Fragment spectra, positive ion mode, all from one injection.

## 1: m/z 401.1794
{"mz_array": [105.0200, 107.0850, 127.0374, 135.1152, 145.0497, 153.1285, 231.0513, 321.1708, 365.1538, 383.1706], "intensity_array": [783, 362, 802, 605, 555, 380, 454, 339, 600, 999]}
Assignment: Best ion formula, uncertain: C19H29O9+. A better scan would help confirm this. RT 160 s.
Assigned peaks: 107.0850 = C8H11+ | 127.0374 = C6H7O3+ | 135.1152 = C10H15+ | 145.0497 = C6H9O4+ | 153.1285 = C10H17O+ | 231.0513 = C9H11O7+ loss of C10H18O2 | 321.1708 = C18H25O5+ loss of CH4O4 | 383.1706 = C19H27O8+ loss of H2O

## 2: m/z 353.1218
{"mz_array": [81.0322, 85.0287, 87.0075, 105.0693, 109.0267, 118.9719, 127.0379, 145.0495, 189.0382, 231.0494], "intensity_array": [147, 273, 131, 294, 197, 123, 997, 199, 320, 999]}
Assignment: Best ion formula, uncertain: C17H21O8+. RT 160 s.
Assigned peaks: 81.0322 = C5H5O+ | 85.0287 = C4H5O2+ | 87.0075 = C3H3O3+ | 105.0693 = C8H9+ | 127.0379 = C6H7O3+ | 145.0495 = C6H9O4+ | 189.0382 = C7H9O6+ loss of C10H12O2 | 231.0494 = C9H11O7+ loss of C8H10O

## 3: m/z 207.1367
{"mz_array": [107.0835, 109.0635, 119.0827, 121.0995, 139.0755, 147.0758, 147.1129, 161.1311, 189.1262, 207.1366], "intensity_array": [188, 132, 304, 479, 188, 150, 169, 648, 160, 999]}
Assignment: Best ion formula, uncertain: C13H19O2+. RT 163 s.

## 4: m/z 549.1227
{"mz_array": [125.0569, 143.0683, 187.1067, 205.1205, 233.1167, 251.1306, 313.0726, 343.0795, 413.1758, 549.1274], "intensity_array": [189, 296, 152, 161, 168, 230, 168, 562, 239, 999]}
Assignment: Best ion formula, uncertain: C25H25O14+. A better scan would help confirm this. RT 168 s.

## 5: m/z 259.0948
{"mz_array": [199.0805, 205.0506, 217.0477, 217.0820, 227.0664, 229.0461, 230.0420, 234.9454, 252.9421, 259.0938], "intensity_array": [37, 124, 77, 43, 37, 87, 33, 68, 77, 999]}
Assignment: The ion is C15H15O4+. A better scan would help confirm this. RT 188 s.

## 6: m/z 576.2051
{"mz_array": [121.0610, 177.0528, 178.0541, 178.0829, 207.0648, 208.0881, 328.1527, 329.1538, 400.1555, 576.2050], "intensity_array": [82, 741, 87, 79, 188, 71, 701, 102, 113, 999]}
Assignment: C28H34NO12+; most likely C28H33NO12 as [M+H]+. No structure assigned. A better scan would help confirm this. RT 186 s.
Assigned peaks: 207.0648 = C11H11O4+ | 328.1527 = C19H22NO4+ | 400.1555 = C25H22NO4+ loss of C3H12O8 | 576.2050 = precursor

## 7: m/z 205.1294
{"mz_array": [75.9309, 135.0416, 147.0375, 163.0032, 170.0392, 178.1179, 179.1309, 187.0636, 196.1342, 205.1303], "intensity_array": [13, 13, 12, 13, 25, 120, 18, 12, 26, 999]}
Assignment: Best ion formula, uncertain: C10H18N2NaO+. A better scan would help confirm this. RT 176 s.

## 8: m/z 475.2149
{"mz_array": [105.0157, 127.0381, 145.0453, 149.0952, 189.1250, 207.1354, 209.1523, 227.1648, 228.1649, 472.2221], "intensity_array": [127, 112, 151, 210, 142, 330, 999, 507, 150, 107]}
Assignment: Best ion formula, uncertain: C22H35O11+. A better scan would help confirm this. RT 157 s.
Assigned peaks: 127.0381 = C6H7O3+ | 149.0952 = C10H13O+ | 209.1523 = C13H21O2+ | 227.1648 = C13H23O3+

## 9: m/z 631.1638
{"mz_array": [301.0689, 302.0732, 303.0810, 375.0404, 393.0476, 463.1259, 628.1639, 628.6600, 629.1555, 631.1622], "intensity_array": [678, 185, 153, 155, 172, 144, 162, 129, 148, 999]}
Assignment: Likely Diosmin, COc1ccc(-c2cc(=O)c3c(O)cc(OC4OC(COC5OC(C)C(O)C(O)C5O)C(O)C(O)C4O)cc3o2)cc1O or a close isomer (C28H32O15, [M+Na]+). RT 174 s.
Chance of each structure for C28H32O15 [M+Na]+: Diosmin, COc1ccc(-c2cc(=O)c3c(O)cc(OC4OC(COC5OC(C)C(O)C(O)C5O)C(O)C(O)C4O)cc3o2)cc1O, p=15% | COc1ccc(-c2oc3cc(OC4OC(CO)C(O)C(O)C4OC4OC(C)C(O)C(O)C4O)cc(O)c3c(=O)c2O)cc1, p=4% | 7-O-[alpha-rhamnosyl-(1->2)-glucosyl]chrysoeriol, COc1cc(-c2cc(=O)c3c(O)cc(OC4OC(CO)C(O)C(O)C4OC4OC(C)C(O)C(O)C4O)cc3o2)ccc1O, p=3% | none of these, p=78%
Assigned peaks: 393.0476 = C17H13O11+ | 463.1259 = C22H23O11+ loss of C6H9NaO4 | 631.1622 = precursor

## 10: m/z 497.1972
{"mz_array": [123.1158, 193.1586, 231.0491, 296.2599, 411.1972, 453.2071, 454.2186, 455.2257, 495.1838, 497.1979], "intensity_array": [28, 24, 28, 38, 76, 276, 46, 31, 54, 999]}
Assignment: C22H34NaO11+; most likely C22H34O11 as [M+Na]+. No structure assigned. This ion alone may not settle the call. RT 166 s.
Assigned peaks: 193.1586 = C13H21O+ | 411.1972 = C19H32NaO8+ loss of C3H2O3 | 453.2071 = C21H34NaO9+ loss of CO2 | 497.1979 = precursor

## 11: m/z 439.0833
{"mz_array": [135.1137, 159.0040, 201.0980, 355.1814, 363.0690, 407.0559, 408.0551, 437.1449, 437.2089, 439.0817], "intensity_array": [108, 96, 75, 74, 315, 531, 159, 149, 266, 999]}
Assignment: C17H20NaO12+; most likely C17H20O12 as [M+Na]+. No structure assigned. A better scan would help confirm this. RT 156 s.
Assigned peaks: 159.0040 = C7H4NaO3+ | 407.0559 = C16H16NaO11+ loss of CH4O | 439.0817 = precursor

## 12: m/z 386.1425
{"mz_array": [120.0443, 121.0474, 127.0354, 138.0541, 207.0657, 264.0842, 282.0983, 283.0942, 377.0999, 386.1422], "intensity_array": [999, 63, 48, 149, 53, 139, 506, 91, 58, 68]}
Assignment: C17H24NO9+; most likely C17H23NO9 as [M+H]+. No structure assigned. Class: Benzene and substituted derivatives. RT 168 s.
Assigned peaks: 120.0443 = C7H6NO+ | 138.0541 = C7H8NO2+ | 207.0657 = C11H11O4+ loss of C6H13NO5 | 282.0983 = C13H16NO6+ loss of C4H8O3 | 386.1422 = precursor

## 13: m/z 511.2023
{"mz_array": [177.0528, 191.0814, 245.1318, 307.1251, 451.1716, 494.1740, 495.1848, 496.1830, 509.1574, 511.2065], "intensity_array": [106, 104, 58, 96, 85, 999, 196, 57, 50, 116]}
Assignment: Losses from the precursor: NH3 to 494.1740. Ranked ion formulas (unconfirmed): C22H31N4O10+ (score 0.53, explains 85%); C25H30F3N2O6+ (score 0.22, explains 89%); C25H32N2NaO8+ (score 0.09, explains 85%). If C22H31N4O10+: assigned ions: 494.1740 C22H28N3O10+, 451.1716 C21H27N2O9+, 307.1251 C10H19N4O7+, 245.1318 C19H17+, 191.0814 C10H11N2O2+. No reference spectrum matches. RT 187 s.

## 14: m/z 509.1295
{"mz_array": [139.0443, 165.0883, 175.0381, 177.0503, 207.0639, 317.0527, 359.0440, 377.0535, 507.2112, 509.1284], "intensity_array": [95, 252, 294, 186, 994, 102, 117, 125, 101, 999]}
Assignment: No confident formula. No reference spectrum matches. RT 184 s.

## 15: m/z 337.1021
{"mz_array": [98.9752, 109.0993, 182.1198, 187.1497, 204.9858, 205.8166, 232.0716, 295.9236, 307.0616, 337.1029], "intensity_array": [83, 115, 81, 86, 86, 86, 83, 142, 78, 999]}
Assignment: Best ion formula, uncertain: C18H18NaO5+. This ion alone may not settle the call. RT 183 s.

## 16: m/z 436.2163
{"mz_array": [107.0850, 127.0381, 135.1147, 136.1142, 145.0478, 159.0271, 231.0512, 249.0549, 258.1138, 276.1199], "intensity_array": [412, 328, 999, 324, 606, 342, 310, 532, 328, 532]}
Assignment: The ion is C19H34NO10+. A better scan would help confirm this. Much of the strong signal is not assigned to this ion. RT 161 s.

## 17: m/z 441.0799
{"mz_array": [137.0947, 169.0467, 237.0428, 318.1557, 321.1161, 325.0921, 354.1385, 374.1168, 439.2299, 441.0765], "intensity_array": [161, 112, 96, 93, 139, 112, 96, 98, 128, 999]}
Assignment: Best ion formula, uncertain: C20H18NaO10+. This ion alone may not settle the call. RT 196 s.

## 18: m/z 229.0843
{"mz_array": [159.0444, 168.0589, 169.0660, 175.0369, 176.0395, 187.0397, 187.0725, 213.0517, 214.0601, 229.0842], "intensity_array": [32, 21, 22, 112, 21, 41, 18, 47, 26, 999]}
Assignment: The ion is C14H13O3+. A better scan would help confirm this. RT 182 s.

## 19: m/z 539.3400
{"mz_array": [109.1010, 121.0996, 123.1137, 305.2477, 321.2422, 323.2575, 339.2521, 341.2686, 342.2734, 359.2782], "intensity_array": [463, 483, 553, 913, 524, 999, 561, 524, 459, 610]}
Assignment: Losses from the precursor: C6H12O6 to 359.2782. Low-mass fragments fit 109.1010 C8H13+. No confident formula. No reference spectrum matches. RT 162 s.

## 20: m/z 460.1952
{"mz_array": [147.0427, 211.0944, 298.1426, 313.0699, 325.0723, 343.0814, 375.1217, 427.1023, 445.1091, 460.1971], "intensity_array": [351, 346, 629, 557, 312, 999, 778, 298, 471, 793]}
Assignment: The ion is C24H30NO8+. A better scan would help confirm this. RT 158 s.

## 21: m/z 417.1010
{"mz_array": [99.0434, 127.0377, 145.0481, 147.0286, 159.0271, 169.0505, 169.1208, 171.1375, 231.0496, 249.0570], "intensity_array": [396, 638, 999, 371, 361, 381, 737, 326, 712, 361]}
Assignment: C17H21O12+; most likely C17H20O12 as [M+H]+. No structure assigned. A better scan would help confirm this. RT 156 s.
Assigned peaks: 99.0434 = C5H7O2+ | 127.0377 = C6H7O3+ | 145.0481 = C6H9O4+ | 147.0286 = C5H7O5+ | 169.0505 = C8H9O4+ | 169.1208 = C10H17O2+ | 231.0496 = C9H11O7+ loss of C8H10O5

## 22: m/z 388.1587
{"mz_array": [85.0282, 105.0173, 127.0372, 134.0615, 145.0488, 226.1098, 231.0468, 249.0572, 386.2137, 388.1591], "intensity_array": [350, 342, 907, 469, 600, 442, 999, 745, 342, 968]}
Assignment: Best ion formula, uncertain: C17H26NO9+. A better scan would help confirm this. RT 160 s.

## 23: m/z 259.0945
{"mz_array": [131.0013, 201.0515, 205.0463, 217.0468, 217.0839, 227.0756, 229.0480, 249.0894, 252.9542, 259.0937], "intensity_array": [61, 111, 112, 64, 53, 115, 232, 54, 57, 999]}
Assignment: The ion is C15H15O4+. A better scan would help confirm this. RT 167 s.

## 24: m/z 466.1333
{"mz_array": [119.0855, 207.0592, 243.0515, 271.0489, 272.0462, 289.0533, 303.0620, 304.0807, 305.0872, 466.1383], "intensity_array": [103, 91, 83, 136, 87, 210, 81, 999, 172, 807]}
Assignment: Best ion formula, uncertain: C21H24NO11+. RT 194 s.
Assigned peaks: 119.0855 = C9H11+ | 243.0515 = C10H11O7+ | 289.0533 = C11H13O9+ loss of C10H11NO2 | 304.0807 = C15H14NO6+ loss of C6H10O5 | 305.0872 = C12H17O9+ loss of C9H7NO2 | 466.1383 = precursor

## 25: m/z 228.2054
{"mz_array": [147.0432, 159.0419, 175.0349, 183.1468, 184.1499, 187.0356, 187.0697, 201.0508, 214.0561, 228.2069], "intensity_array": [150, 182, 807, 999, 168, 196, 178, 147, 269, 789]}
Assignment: Best ion formula, uncertain: C12H26N3O+. This spectrum alone may not be enough to confirm it. Much of the strong signal is not assigned to this ion. RT 176 s.

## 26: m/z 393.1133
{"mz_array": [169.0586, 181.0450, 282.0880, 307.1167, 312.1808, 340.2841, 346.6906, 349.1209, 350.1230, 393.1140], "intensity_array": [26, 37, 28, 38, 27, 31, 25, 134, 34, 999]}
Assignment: Best ion formula, uncertain: C17H22NaO9+. A better scan would help confirm this. RT 160 s.

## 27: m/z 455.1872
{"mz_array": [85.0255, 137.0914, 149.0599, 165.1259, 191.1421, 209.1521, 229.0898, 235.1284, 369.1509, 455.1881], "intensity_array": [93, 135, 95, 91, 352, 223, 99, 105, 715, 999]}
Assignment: C20H32NaO10+; most likely C20H32O10 as [M+Na]+. No structure assigned. A better scan would help confirm this. RT 190 s.
Assigned peaks: 85.0255 = C2H6NaO2+ | 149.0599 = C9H9O2+ | 229.0898 = C7H17O8+ | 235.1284 = C12H20NaO3+ | 455.1881 = precursor

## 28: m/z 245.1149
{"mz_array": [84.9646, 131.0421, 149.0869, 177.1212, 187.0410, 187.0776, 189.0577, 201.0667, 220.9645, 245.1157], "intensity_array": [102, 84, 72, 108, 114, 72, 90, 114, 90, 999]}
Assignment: The ion is C15H17O3+. A better scan would help confirm this. RT 195 s.

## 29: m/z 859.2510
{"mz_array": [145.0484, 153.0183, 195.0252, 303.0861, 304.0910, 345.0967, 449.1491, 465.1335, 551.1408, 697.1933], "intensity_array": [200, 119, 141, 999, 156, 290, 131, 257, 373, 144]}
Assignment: C37H47O23+; most likely C37H46O23 as [M+H]+. No structure assigned. Class: Flavonoids. RT 154 s.
Assigned peaks: 145.0484 = C6H9O4+ | 153.0183 = C7H5O4+ | 303.0861 = C16H15O6+ | 345.0967 = C18H17O7+ | 465.1335 = C29H21O6+ | 697.1933 = C31H37O18+ loss of C6H10O5

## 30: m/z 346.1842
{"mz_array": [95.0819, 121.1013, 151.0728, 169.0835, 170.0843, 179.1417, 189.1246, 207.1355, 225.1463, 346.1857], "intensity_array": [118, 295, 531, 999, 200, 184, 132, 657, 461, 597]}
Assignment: Low-mass fragments fit 121.1013 C9H13+. No confident formula. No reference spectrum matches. RT 163 s.

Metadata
Organism or sample type: Citrus sinensis
MS platform: maXis 4G
Preparation in this study: Plant tissue extracted with ethanol; LC-MS on a Bruker maXis 4G QTOF, samples run in plates.
Sample metadata: hlb disease rating: 3.5; strain: Parson Brown; genotype: rootstock: Sour Orange; health: Sick; material: Leaf
Project: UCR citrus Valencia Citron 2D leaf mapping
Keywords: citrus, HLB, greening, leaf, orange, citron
